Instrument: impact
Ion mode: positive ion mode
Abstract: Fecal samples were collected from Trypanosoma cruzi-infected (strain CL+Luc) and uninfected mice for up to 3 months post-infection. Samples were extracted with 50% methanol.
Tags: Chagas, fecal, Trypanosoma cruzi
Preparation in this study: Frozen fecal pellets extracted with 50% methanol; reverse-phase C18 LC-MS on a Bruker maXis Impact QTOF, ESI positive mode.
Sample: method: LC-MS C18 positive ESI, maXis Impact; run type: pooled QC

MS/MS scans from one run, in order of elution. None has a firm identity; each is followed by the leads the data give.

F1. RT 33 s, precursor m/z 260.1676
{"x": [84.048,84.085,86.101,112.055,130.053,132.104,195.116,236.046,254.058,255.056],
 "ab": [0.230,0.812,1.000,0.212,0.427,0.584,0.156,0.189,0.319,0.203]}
Low-mass fragments fit 132.104 C6H14NO2+. No confident formula. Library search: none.

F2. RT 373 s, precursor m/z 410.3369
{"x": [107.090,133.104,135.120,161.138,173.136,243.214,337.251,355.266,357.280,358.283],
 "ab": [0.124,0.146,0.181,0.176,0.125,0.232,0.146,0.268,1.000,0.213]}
No confident formula. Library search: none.

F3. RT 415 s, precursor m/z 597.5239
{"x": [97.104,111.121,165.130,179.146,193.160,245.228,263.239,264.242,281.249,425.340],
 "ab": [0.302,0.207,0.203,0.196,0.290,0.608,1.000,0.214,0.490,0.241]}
No confident formula. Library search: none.

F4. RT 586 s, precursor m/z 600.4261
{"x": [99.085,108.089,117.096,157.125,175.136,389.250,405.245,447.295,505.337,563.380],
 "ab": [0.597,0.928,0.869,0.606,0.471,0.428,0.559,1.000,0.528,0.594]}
No confident formula. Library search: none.
